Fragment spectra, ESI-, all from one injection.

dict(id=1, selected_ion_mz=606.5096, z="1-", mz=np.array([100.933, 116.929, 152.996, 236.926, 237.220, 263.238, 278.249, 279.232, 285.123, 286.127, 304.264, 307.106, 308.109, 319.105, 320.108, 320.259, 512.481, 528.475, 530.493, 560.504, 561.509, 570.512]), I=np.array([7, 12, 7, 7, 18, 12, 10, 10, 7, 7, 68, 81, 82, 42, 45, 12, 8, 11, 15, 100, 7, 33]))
Tentative composition C37H68NO5-. A better scan would help confirm this. Retention time: 7.3 min. Collision energy 30.

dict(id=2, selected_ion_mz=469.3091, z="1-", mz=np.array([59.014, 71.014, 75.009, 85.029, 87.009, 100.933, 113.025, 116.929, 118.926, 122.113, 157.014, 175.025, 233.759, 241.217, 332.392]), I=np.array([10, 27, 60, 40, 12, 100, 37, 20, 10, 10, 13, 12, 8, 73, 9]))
Unknown. The spectrum may be mixed. Retention time: 6.4 min. Collision energy 30.

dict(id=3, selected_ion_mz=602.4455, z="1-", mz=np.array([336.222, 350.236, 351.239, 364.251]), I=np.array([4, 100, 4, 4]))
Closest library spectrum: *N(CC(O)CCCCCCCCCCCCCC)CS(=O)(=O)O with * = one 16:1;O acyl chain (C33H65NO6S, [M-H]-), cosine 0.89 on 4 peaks; too weak to name it. Retention time: 6.5 min. Collision energy 30.

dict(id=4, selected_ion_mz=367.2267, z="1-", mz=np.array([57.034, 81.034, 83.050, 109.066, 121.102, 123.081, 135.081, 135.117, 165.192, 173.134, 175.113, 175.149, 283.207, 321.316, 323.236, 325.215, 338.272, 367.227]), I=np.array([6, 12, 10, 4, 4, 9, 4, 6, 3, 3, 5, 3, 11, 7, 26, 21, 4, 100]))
Ion C24H31O3-, likely [M-H]- of C24H32O3; structure open. (p = 0.86). Retention time: 6.3 min. Collision energy 30.
Ranked candidates for C24H32O3 [M-H]-: 6% CCC1CC2=CC(=O)CCC2C2CCC3(CC)C(CCC34C=CC(=O)O4)C12 | 5% CCC1CC2=CC(=O)CCC2C2CCC3(C)C(C4CC4C34CCC(=O)O4)C12 | 5% C=CC1CC2=CC(=O)CCC2C2CCC3(C)C(C(C)CC34CCC(=O)O4)C12 | 84% other
Assigned peaks: m/z 367.227 C24H31O3- (precursor) | m/z 283.207 C20H27O- (loss of C4H4O2) | m/z 175.149 C13H19- | m/z 175.113 C12H15O- | m/z 173.134 C13H17- | m/z 135.117 C10H15- | m/z 135.081 C9H11O- | m/z 123.081 C8H11O- | m/z 121.102 C9H13- | m/z 109.066 C7H9O- | m/z 83.050 C5H7O- | m/z 81.034 C5H5O- | m/z 57.034 C3H5O-

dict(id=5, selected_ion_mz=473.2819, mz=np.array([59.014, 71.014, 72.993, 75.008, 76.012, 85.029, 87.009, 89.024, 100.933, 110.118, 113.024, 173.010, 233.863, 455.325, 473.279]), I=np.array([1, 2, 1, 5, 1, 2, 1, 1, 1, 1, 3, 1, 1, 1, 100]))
Tentative formulas, best first: C28H42O4P- 0.44. Retention time: 6.8 min. Collision energy 30.

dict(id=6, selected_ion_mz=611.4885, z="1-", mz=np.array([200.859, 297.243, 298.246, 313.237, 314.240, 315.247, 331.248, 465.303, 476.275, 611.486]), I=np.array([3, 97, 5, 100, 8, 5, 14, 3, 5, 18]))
Tentative formulas, best first: C36H67O7- 0.71. Assuming C36H67O7-: fragment formulas: 331.248 C18H35O5-, 313.237 C18H33O4-, 297.243 C18H33O3-. Retention time: 6.4 min. Collision energy 30.

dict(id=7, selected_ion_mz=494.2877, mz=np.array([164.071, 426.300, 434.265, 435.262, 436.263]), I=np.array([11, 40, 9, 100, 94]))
Tentative composition C23H45NO8P-. This ion alone may not settle the call. The spectrum may be mixed. Retention time: 6.7 min. Collision energy 30.

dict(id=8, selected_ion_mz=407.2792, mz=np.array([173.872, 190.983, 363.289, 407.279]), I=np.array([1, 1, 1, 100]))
Ion formula C24H39O5-; adduct and structure open. Retention time: 7.9 min. Collision energy 30.

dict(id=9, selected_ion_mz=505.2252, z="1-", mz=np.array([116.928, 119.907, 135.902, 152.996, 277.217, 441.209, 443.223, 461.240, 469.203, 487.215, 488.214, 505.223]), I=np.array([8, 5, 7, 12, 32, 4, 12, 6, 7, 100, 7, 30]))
Neutral losses: H2O to 487.215. Tentative formulas, best first: C30H34ClN2O3- 0.22. Retention time: 6.3 min. Collision energy 30.

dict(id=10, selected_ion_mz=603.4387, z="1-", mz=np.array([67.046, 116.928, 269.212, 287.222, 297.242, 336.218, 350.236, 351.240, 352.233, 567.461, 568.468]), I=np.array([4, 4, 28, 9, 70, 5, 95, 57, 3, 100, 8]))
Ion C34H64ClO6-, likely [M+Cl]- of C34H64O6; structure open. This ion alone may not settle the call. (p = 0.88). Retention time: 7.0 min. Collision energy 30.
Assigned peaks: m/z 567.461 C34H63O6- (loss of HCl) | m/z 297.242 C18H33O3- | m/z 287.222 C16H31O4- | m/z 269.212 C16H29O3-

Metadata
Organism: Mus musculus
Acquired on: Thermo Orbitrap Exploris 120
Study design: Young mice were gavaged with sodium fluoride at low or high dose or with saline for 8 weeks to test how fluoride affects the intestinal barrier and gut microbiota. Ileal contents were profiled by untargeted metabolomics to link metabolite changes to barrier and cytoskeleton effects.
Sample: extract: 80% methanol-water; time: 8 weeks; treatment: sodium fluoride (gavage); dose: 12 mg/kg; material: ileal contents; strain: C57BL/6J
Title: High fluoride exposure disrupts the intestinal microbiota and induces intestinal barrier damage
Repository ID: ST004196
